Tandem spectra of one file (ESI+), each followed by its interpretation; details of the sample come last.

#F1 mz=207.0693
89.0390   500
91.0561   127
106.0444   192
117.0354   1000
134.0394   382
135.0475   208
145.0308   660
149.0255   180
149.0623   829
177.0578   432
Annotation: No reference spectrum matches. Formula: undetermined. Precursor loses CH2O to 177.0578. Small ions: 89.0390 C7H5+. RT 4.2 min.

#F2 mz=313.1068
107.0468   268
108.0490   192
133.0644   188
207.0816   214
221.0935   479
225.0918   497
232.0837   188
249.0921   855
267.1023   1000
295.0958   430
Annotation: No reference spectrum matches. Formula: undetermined. Precursor loses H2O to 295.0958, CH2O2 to 267.1023, CH2O2 + H2O to 249.0921. RT 3.7 min.

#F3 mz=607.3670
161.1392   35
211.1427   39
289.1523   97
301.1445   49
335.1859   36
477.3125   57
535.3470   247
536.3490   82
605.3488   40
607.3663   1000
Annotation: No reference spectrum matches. Formula: undetermined. Small ions: 161.1392 C6H17N4O+. RT 5.1 min.

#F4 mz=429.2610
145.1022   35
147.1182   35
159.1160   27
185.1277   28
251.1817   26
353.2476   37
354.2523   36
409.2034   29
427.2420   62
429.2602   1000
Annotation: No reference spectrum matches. Formula: undetermined. RT 4.9 min.

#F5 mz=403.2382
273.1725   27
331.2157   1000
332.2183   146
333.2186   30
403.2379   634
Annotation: Best ion formula, uncertain: C26H31N2O2+. A better scan would help confirm this. Estimated probability 0.73. RT 4.2 min.
Peaks:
- m/z 403.2379 C26H31N2O2+ precursor
- m/z 331.2157 C23H27N2+ (C3H4O2 lost)
Possible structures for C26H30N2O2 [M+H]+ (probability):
- CCOC(=O)c1cnc2c(ccc3ccccc32)c1N1CC2(C)CC1CC(C)(C)C2, p=0.15
- none of these, p=0.85

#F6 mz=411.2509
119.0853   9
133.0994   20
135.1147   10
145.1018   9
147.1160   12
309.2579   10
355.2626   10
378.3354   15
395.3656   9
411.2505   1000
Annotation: Best ion formula, uncertain: C24H36NaO4+. Estimated probability 0.52. RT 5.8 min.
Peaks:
- m/z 411.2505 C24H36NaO4+ precursor
- m/z 309.2579 C23H33+ (CH3NaO4 lost)
- m/z 147.1160 C11H15+
- m/z 145.1018 C11H13+
- m/z 119.0853 C9H11+
Possible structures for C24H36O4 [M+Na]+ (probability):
- 7alpha-hydroxy-3-oxochol-4-en-24-oate, CC(CCC(=O)O)C1CCC2C3C(O)CC4=CC(=O)CCC4(C)C3CCC12C, p=0.20
- none of these, p=0.80

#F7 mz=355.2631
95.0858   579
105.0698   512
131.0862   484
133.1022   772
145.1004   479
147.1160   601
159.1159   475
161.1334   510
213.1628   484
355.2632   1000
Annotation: Composition C24H35O2+; not identified further. Estimated probability 0.99. RT 5.4 min.
Peaks:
- m/z 355.2632 C24H35O2+ precursor
- m/z 213.1628 C16H21+ (C8H14O2 lost)
- m/z 161.1334 C12H17+ (C12H18O2 lost)
- m/z 159.1159 C12H15+ (C12H20O2 lost)
- m/z 147.1160 C11H15+
- m/z 145.1004 C11H13+
- m/z 131.0862 C10H11+
- m/z 105.0698 C8H9+
- m/z 95.0858 C7H11+

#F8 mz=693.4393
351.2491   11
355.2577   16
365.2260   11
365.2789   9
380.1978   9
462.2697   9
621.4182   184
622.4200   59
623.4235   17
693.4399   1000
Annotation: Best ion formula, uncertain: C33H66NaO13+. Another ion of the same compound would help confirm this. Estimated probability 0.71. RT 5.9 min.
Peaks:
- m/z 693.4399 C33H66NaO13+ precursor
- m/z 351.2491 C19H36NaO4+

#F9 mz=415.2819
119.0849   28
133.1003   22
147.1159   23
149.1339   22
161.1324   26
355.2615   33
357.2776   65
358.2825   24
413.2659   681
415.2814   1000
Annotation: Composition C24H40NaO4+; not identified further. RT 6.1 min.

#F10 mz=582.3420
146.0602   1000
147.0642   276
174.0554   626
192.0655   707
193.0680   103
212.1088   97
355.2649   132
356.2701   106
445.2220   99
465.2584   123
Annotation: C34H48NO7+; most likely C34H47NO7 as [M+H]+. No structure assigned. Likely class: Steroids and steroid derivatives. A better scan would help confirm this. Estimated probability 0.91. RT 5.8 min.
Peaks:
- m/z 445.2220 C25H33O7+ (C9H15N lost)
- m/z 356.2701 C24H36O2+•
- m/z 355.2649 C24H35O2+
- m/z 192.0655 C10H10NO3+
- m/z 174.0554 C10H8NO2+
- m/z 146.0602 C9H8NO+
Possible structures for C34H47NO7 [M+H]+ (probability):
- CC(CCC(=O)O)C1CCC2C3C(O)CC4CC(OC(=O)CC5C(=O)Nc6ccccc65)CCC4(C)C3CC(O)C12C (in silico), p=0.15
- none of these, p=0.85

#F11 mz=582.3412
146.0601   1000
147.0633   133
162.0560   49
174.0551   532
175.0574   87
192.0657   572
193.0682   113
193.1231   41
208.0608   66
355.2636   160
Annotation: Best ion formula, uncertain: C34H48NO7+. A better scan would help confirm this. Estimated probability 0.71. RT 5.9 min.
Peaks:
- m/z 355.2636 C24H35O2+
- m/z 208.0608 C10H10NO4+
- m/z 193.1231 C12H17O2+
- m/z 192.0657 C10H10NO3+
- m/z 174.0551 C10H8NO2+
- m/z 162.0560 C9H8NO2+
- m/z 146.0601 C9H8NO+

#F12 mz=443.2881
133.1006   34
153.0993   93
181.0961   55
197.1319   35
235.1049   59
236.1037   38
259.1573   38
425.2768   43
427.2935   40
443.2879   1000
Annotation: Best ion formula, uncertain: C24H40N2NaO4+. A better scan would help confirm this. Estimated probability 0.75. RT 5.7 min.
Peaks:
- m/z 443.2879 C24H40N2NaO4+ precursor
- m/z 425.2768 C24H38N2NaO3+ (H2O lost)
- m/z 259.1573 C16H21NO2+•
- m/z 235.1049 C10H16N2NaO3+
- m/z 197.1319 C15H17+
- m/z 181.0961 C9H13N2O2+
- m/z 153.0993 C6H14N2NaO+
- m/z 133.1006 C10H13+

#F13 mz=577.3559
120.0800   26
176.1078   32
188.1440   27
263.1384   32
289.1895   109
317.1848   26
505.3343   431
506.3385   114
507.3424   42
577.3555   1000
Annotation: Best ion formula, uncertain: C40H46N2Na+. Another ion of the same compound would help confirm this. RT 5.3 min.

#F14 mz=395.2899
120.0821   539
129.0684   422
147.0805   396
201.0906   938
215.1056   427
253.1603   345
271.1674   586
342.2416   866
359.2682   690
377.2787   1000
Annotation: Best ion formula, uncertain: C22H39N2O4+. Estimated probability 0.77. RT 3.8 min.
Peaks:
- m/z 377.2787 C22H37N2O3+ (H2O lost)
- m/z 359.2682 C22H35N2O2+ (2 H2O lost)
- m/z 342.2416 C22H32NO2+ (2 H2O + NH3 lost)
- m/z 215.1056 C14H15O2+ (C8H24N2O2 lost)
- m/z 201.0906 C13H13O2+ (C9H26N2O2 lost)
- m/z 147.0805 C10H11O+

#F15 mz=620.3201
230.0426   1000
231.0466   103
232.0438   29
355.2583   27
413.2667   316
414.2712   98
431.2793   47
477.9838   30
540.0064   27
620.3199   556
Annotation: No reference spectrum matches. Formula candidates: C34H47NNaO8+ 0.08. RT 5.8 min.

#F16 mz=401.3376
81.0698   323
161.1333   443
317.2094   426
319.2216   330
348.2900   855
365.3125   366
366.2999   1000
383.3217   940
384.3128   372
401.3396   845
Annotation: Best ion formula, uncertain: C22H45N2O4+. A better scan would help confirm this. RT 4.7 min.

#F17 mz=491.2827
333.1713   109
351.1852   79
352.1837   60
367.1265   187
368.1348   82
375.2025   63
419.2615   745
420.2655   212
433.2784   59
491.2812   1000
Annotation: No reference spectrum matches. Formula: undetermined. RT 4.5 min.

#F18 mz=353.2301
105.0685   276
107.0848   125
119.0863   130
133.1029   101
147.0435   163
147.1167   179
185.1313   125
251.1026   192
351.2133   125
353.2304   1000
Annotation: Best ion formula, uncertain: C20H33O5+. A better scan would help confirm this. RT 4.7 min.

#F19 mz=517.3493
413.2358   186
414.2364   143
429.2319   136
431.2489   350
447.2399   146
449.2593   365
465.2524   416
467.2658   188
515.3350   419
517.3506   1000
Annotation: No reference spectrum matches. Formula: undetermined. RT 5.4 min.

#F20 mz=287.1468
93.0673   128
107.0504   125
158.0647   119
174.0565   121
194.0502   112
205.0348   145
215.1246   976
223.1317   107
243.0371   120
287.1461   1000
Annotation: C12H24NaO6+; most likely C12H24O6 as [M+Na]+. No structure assigned. Likely class: Carboxylic acids and derivatives. A better scan would help confirm this. Estimated probability 0.91. RT 3.3 min.
Peaks:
- m/z 287.1461 C12H24NaO6+ precursor
- m/z 223.1317 C11H20NaO3+ (CH2O2 + H2O lost)
- m/z 215.1246 C9H20NaO4+ (C3H4O2 lost)
Possible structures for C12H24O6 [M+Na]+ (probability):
- 3-[2-[2-(2-propoxyethoxy)ethoxy]ethoxy]propanoic acid, CCCOCCOCCOCCOCCC(=O)O, p=0.24
- CC(O)COC(C)COC(C)COC(C)C(=O)O (in silico), p=0.05
- none of these, p=0.71

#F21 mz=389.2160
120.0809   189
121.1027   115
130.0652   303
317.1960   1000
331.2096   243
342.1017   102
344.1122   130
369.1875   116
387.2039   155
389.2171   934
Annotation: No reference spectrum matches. Formula: undetermined. Small ions: 130.0652 C9H8N+, 120.0809 C8H10N+. Possible markers: 130.0652 (indole methylene), 120.0809 (phenylalanine immonium). RT 4.0 min.

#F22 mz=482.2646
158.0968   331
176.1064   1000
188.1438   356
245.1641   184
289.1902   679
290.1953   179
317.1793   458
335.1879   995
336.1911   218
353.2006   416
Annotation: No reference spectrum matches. Formula candidates: C27H36N3O5+ 0.13. Small ions: 158.0968 C11H12N+. RT 5.2 min.

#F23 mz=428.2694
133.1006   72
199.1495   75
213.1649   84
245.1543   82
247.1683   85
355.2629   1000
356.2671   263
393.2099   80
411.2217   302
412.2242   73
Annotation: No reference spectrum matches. Formula: undetermined. Small ions: 133.1006 C10H13+. RT 5.3 min.

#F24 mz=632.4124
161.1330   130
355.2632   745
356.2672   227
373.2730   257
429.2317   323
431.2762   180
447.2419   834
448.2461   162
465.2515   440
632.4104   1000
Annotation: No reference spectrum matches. Formula: undetermined. Small ions: 161.1330 C12H17+. RT 5.0 min.

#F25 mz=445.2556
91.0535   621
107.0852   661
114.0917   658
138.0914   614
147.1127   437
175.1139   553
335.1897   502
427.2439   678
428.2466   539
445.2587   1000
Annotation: Best ion formula, uncertain: C24H38NaO6+. A better scan would help confirm this. RT 5.2 min.

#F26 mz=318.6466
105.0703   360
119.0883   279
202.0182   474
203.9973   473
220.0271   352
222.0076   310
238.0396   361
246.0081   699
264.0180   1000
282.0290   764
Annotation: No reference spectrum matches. Formula: undetermined. Small ions: 105.0703 C8H9+. RT 5.9 min.

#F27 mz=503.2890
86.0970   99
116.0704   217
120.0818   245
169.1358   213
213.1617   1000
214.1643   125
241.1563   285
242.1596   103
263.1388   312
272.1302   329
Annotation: C26H39N4O6+; most likely C26H38N4O6 as [M+H]+. No structure assigned. RT 4.0 min.

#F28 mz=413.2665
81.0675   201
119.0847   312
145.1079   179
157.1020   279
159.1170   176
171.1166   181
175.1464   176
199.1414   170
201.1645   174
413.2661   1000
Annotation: Best ion formula, uncertain: C24H38NaO4+. A better scan would help confirm this. RT 5.4 min.

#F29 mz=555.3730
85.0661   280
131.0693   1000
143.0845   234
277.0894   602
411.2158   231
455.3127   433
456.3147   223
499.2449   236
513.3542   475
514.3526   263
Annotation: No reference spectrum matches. Formula: undetermined. RT 5.4 min.

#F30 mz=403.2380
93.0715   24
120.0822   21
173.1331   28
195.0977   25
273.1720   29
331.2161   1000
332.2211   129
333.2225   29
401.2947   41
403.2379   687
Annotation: C26H31N2O2+; most likely C26H30N2O2 as [M+H]+. No structure assigned. Estimated probability 0.75. RT 4.2 min.
Peaks:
- m/z 403.2379 C26H31N2O2+ precursor
- m/z 331.2161 C23H27N2+ (C3H4O2 lost)
Possible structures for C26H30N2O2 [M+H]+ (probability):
- CCOC(=O)c1cnc2c(ccc3ccccc32)c1N1CC2(C)CC1CC(C)(C)C2, p=0.23
- none of these, p=0.77

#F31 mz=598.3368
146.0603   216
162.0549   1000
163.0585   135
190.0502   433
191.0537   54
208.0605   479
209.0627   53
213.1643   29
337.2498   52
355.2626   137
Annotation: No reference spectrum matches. Formula candidates: C31H52NO8S+ 0.11. RT 5.5 min.

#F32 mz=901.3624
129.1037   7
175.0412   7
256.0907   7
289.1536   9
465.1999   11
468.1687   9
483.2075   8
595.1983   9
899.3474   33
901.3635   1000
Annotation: Best ion formula, uncertain: C48H54N4NaO12+. Another ion of the same compound would help confirm this. Estimated probability 0.72. RT 4.5 min.

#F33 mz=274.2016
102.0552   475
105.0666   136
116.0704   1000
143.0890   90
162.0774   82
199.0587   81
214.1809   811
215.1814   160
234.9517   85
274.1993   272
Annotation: C14H28NO4+; most likely C14H27NO4 as [M+H]+. No structure assigned. Likely class: Carboxylic acids and derivatives. Estimated probability 0.80. RT 3.5 min.
Peaks:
- m/z 274.1993 C14H28NO4+ precursor
- m/z 214.1809 C12H24NO2+ (C2H4O2 lost)
- m/z 116.0704 C5H10NO2+ (C9H18O2 lost)
- m/z 102.0552 C4H8NO2+ (C10H20O2 lost)
Possible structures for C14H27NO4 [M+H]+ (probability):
- 3-[2-carboxyethyl(octyl)amino]propanoic acid, CCCCCCCCN(CCC(=O)O)CCC(=O)O, p=0.19
- 3-[2-carboxyethyl(2-ethylhexyl)amino]propanoic acid, CCCCC(CC)CN(CCC(=O)O)CCC(=O)O, p=0.09
- none of these, p=0.72

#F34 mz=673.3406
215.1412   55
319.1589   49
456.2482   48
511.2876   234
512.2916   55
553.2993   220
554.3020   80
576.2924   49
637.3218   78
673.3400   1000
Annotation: C32H50N4NaO10+; most likely C32H50N4O10 as [M+Na]+. No structure assigned. Another ion of the same compound would help confirm this. Estimated probability 0.75. RT 3.8 min.

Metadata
Organism: Mus musculus
Instrument: maXis
Time: d2 before treamtent
Treatment: 3SL in drinking water
Treatment stage: Pre-treatment
Material: feces
Method: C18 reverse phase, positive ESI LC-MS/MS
